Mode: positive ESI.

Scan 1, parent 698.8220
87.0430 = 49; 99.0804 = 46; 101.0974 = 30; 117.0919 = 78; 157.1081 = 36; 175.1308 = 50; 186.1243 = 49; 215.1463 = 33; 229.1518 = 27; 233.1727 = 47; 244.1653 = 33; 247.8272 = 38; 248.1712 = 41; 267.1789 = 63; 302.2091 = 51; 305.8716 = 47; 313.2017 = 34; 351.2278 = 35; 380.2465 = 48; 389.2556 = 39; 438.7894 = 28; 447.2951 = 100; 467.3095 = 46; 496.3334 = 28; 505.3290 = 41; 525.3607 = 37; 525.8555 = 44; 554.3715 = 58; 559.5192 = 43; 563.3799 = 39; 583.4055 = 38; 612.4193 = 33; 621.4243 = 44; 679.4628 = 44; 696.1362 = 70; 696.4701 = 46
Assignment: Low-mass fragments fit 157.1081 C6H13N4O+, 117.0919 C6H13O2+. tR 10.5 min.

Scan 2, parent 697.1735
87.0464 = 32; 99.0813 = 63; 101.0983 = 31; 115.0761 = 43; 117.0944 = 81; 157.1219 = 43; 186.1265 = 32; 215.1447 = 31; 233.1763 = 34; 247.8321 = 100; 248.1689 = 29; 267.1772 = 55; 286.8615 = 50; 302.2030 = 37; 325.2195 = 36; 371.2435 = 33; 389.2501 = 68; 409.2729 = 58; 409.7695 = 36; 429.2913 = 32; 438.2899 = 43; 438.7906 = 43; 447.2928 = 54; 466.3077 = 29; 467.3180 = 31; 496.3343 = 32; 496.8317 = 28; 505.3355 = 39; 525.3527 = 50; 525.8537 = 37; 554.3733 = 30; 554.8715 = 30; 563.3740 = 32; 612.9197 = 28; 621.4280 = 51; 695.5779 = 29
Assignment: Low-mass fragments fit 115.0761 C6H11O2+, 99.0813 C6H11O+. tR 10.6 min.

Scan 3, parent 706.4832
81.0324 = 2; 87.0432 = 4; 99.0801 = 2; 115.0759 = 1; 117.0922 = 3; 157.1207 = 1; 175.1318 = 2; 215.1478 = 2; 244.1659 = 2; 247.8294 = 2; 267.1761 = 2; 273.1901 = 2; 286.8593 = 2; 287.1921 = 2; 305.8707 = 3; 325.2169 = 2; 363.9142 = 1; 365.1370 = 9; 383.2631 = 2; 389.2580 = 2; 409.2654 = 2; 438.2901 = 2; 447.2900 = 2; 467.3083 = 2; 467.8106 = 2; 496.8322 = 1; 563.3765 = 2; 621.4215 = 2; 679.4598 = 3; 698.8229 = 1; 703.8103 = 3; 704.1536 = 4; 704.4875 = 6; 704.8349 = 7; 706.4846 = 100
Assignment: Low-mass fragments fit 115.0759 C6H11O2+, 87.0432 C4H7O2+. tR 10.5 min.

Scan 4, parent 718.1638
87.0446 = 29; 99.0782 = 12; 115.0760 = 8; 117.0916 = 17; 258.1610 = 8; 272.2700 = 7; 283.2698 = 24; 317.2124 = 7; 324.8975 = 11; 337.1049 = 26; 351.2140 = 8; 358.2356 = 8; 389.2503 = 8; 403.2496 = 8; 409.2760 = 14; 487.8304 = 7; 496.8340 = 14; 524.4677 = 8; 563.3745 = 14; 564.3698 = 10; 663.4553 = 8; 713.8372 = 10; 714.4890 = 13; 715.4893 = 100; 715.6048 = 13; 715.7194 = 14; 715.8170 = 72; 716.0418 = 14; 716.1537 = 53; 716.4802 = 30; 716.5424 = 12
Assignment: Low-mass fragments fit 117.0916 C6H13O2+, 115.0760 C6H11O2+, 87.0446 C4H7O2+. tR 10.7 min.

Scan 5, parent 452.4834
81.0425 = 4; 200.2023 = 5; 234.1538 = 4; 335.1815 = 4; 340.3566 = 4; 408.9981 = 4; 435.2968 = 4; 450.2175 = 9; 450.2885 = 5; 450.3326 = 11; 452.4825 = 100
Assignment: Tentative composition C30H62NO+. A better scan would help confirm this. tR 10.6 min.

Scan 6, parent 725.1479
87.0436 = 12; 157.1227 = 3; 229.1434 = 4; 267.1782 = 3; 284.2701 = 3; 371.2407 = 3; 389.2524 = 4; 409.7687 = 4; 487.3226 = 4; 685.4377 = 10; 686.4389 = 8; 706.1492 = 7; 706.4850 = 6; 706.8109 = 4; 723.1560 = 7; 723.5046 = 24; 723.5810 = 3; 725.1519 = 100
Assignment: Low-mass fragments fit 157.1227 C9H17O2+, 87.0436 C4H7O2+. tR 10.7 min.

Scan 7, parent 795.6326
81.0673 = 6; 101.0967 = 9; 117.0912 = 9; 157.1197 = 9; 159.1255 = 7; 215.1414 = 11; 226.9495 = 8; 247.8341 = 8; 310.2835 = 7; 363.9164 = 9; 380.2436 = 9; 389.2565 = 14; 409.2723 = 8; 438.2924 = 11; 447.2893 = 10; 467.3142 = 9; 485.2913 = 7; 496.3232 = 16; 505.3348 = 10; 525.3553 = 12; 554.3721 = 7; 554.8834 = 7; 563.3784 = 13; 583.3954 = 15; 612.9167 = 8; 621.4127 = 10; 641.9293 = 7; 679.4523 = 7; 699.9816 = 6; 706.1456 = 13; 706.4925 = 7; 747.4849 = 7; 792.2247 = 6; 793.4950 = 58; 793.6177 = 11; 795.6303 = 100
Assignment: Low-mass fragments fit 117.0912 C6H13O2+, 101.0967 C6H13O+. tR 10.6 min.

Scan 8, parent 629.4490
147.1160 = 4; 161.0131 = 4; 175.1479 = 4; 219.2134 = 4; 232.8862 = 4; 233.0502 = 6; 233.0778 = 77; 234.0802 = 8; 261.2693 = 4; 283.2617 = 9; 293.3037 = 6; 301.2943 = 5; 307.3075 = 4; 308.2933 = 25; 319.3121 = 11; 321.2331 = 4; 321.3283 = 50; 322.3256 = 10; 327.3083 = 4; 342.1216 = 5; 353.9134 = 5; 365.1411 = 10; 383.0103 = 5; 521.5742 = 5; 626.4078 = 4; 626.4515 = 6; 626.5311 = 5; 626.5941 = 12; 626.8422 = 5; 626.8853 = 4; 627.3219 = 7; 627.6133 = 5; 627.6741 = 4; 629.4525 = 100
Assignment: Tentative composition C37H61N2O6+. A better scan would help confirm this. tR 10.8 min.
Peak assignments: 147.1160 = C11H15+ | 175.1479 = C13H19+ | 233.0778 = C8H13N2O6+ | 283.2617 = C18H35O2+ | 308.2933 = C20H38NO+ | 319.3121 = C21H39N2+ | 321.2331 = C22H29N2+ | 321.3283 = C21H41N2+ | 629.4525 = precursor

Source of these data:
Organism: Homo sapiens
Mass spectrometer: maXis
Preparation in this study: Fecal extraction by standard SOP; Dionex UHPLC with Kinetex C18 column (50x2.1 mm), water/acetonitrile with 0.1% formic acid gradient, 13 min; Bruker maXis Impact HD qTOF, m/z 80-2000, data-dependent MS/MS.
Study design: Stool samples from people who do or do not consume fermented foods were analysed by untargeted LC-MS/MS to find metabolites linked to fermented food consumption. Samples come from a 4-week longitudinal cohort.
Sample: material: feces
Title: Danone fermentation study
Keywords: fecal, fermentation, fermented foods
Accession: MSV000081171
